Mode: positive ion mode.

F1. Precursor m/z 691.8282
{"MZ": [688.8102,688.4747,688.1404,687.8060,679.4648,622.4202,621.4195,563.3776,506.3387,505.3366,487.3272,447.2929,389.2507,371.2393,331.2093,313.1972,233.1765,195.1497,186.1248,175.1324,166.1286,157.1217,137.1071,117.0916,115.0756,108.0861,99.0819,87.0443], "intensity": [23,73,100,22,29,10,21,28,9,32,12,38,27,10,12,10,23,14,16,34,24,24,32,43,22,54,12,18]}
Low-mass fragments fit 137.1071 C8H13N2+, 117.0916 C6H13O2+, 115.0756 C6H11O2+, 87.0443 C4H7O2+. RT = 12.1 min

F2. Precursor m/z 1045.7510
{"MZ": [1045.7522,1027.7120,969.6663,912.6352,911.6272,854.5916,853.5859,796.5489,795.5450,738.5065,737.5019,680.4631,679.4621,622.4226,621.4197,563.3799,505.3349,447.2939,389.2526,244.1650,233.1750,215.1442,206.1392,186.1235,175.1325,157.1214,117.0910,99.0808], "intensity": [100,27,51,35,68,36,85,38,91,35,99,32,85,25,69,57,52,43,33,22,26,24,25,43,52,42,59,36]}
Low-mass fragments fit 117.0910 C6H13O2+, 99.0808 C6H11O+. RT = 12.1 min

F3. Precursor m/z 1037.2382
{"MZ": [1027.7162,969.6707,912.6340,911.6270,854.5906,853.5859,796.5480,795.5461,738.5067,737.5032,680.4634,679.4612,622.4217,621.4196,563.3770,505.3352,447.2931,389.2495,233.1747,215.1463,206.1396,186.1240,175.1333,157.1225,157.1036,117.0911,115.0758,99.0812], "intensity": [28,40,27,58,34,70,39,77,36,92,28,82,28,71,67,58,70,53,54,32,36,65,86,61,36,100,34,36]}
Low-mass fragments fit 157.1225 C9H17O2+, 117.0911 C6H13O2+, 115.0758 C6H11O2+, 99.0812 C6H11O+. RT = 12.1 min

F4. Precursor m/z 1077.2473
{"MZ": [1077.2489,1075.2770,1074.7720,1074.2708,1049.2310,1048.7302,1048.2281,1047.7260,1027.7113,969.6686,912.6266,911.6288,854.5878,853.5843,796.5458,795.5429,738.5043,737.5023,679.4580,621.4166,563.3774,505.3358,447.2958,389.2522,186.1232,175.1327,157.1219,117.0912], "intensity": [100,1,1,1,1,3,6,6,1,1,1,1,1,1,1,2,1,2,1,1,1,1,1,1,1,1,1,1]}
Low-mass fragments fit 117.0912 C6H13O2+. RT = 12.4 min

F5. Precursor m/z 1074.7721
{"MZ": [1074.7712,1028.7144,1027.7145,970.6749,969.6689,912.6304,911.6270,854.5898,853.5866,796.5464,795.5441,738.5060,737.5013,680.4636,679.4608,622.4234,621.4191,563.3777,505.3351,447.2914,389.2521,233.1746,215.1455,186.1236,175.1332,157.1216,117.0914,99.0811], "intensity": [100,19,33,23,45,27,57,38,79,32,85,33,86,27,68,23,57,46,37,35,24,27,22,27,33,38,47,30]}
Low-mass fragments fit 117.0914 C6H13O2+, 99.0811 C6H11O+. RT = 12.5 min

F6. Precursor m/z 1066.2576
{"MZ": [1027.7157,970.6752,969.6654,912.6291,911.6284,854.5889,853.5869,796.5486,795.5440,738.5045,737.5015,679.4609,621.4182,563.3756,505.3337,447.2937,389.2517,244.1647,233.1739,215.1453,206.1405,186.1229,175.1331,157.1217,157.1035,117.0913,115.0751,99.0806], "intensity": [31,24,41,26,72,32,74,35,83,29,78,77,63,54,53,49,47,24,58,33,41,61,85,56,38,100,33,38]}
Low-mass fragments fit 117.0913 C6H13O2+, 99.0806 C6H11O+. RT = 12.5 min

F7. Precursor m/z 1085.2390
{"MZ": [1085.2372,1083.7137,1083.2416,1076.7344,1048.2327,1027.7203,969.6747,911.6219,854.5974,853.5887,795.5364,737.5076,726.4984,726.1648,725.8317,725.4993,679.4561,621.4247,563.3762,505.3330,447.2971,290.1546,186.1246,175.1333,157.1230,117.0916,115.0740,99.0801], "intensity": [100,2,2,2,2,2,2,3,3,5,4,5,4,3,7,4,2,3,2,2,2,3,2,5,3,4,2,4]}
Low-mass fragments fit 157.1230 C9H17O2+, 117.0916 C6H13O2+. RT = 12.6 min

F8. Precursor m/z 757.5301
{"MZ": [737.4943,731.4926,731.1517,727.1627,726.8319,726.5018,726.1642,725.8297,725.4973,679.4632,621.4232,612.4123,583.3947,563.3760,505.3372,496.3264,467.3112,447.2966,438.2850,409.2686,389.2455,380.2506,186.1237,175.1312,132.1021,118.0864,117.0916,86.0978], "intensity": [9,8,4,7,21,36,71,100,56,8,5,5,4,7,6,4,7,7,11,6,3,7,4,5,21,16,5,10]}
Low-mass fragments fit 132.1021 C6H14NO2+, 118.0864 C5H12NO2+, 117.0916 C6H13O2+. RT = 12.6 min

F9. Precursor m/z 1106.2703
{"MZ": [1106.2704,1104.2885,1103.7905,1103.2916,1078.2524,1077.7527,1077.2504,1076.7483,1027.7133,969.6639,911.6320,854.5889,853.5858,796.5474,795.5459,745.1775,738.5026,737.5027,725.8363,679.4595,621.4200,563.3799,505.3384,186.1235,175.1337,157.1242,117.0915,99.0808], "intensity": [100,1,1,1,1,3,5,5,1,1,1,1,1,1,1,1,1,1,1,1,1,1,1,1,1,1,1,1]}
Low-mass fragments fit 117.0915 C6H13O2+, 99.0808 C6H11O+. RT = 12.7 min

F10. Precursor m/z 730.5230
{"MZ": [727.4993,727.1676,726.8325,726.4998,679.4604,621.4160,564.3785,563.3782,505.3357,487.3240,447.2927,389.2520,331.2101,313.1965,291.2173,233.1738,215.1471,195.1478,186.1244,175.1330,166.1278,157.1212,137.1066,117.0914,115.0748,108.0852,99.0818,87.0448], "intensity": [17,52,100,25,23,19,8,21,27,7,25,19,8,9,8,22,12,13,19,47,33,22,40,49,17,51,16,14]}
Low-mass fragments fit 137.1066 C8H13N2+, 117.0914 C6H13O2+, 87.0448 C4H7O2+. RT = 12.8 min

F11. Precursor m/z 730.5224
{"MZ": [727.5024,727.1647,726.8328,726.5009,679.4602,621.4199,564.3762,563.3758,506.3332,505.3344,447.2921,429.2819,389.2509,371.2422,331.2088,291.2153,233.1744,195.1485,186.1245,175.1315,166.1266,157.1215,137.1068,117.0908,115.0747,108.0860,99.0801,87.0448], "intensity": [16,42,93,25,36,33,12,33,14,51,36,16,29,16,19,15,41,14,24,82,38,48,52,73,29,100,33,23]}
Low-mass fragments fit 137.1068 C8H13N2+, 87.0448 C4H7O2+. RT = 12.8 min

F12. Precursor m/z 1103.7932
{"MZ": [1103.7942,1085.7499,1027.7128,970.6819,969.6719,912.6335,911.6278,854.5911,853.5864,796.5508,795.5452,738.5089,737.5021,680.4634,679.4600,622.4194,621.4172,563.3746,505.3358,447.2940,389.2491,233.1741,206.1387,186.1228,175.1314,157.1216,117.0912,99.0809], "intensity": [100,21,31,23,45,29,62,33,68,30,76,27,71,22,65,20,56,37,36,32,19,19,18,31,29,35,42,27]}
Low-mass fragments fit 117.0912 C6H13O2+, 99.0809 C6H11O+. RT = 12.9 min

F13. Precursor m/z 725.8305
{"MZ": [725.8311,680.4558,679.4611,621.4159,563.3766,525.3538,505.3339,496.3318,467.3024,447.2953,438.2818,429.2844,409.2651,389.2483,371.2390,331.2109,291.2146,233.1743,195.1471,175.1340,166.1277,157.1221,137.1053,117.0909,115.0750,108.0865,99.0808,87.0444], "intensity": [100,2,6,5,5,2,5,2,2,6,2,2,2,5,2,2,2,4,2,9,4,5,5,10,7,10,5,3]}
Low-mass fragments fit 99.0808 C6H11O+, 87.0444 C4H7O2+. RT = 12.9 min

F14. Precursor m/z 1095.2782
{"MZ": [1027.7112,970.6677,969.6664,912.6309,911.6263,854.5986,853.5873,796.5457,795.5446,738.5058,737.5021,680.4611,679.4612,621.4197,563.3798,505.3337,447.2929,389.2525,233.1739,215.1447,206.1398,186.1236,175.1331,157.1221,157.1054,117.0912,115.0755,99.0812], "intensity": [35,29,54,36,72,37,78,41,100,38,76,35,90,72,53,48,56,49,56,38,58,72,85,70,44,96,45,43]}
Low-mass fragments fit 117.0912 C6H13O2+, 115.0755 C6H11O2+, 99.0812 C6H11O+. RT = 12.9 min

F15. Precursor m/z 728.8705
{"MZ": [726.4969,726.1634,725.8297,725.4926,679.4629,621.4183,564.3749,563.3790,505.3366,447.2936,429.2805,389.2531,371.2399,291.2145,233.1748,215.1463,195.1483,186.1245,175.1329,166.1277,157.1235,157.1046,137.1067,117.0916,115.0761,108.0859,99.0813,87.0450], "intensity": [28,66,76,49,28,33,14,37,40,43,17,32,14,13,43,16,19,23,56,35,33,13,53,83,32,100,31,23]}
Low-mass fragments fit 137.1067 C8H13N2+, 117.0916 C6H13O2+, 115.0761 C6H11O2+. RT = 13.0 min

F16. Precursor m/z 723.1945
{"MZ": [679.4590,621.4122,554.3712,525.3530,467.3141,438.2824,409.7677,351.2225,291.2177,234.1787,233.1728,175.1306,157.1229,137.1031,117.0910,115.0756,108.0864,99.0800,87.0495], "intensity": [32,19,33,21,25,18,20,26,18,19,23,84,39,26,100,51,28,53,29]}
Low-mass fragments fit 157.1229 C9H17O2+, 117.0910 C6H13O2+, 115.0756 C6H11O2+. RT = 13.0 min

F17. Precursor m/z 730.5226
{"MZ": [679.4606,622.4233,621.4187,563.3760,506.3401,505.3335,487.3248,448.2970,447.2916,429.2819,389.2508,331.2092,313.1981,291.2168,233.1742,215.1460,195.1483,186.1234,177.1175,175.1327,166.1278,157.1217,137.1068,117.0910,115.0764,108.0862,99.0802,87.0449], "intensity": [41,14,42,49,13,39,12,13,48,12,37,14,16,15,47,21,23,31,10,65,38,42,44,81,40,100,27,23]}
Low-mass fragments fit 137.1068 C8H13N2+, 117.0910 C6H13O2+, 87.0449 C4H7O2+. RT = 13.0 min

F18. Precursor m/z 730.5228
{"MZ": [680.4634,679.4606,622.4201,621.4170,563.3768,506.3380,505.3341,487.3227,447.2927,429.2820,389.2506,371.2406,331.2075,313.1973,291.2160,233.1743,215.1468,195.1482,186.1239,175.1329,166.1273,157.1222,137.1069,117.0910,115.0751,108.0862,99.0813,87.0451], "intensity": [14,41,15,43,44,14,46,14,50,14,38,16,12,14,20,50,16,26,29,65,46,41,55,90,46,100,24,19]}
Low-mass fragments fit 137.1069 C8H13N2+, 117.0910 C6H13O2+, 99.0813 C6H11O+. RT = 13.1 min

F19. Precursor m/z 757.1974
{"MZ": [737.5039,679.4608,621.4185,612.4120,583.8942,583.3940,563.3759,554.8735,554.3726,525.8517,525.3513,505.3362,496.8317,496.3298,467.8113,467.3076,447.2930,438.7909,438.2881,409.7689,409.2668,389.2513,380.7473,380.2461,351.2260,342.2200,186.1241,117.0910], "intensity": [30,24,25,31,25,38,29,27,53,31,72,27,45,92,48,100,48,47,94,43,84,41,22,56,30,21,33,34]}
Low-mass fragments fit 117.0910 C6H13O2+. RT = 13.1 min

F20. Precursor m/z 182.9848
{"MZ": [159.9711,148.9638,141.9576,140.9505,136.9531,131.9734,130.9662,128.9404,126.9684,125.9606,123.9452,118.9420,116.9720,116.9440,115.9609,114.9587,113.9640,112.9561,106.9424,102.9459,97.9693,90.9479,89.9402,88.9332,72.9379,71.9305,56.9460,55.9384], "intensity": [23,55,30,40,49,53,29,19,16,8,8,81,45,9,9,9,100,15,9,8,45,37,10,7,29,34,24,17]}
Reads as inorganic or metal-containing ion. (p = 0.80). RT = 13.4 min

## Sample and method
Source given for the study: food fermentation metagenome
Acquired on: maXis
Preparation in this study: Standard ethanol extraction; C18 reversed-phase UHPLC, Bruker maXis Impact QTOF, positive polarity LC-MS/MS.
Food category: Yeast
Method: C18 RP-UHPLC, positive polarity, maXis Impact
Material: Belgian Abbey Yeast
Extract: ethanol
Dataset: GFOP - Food - Plate18 fermentedLQ
Keywords: Global FoodOmics, GFOP, food, fermented, liquid, beverage
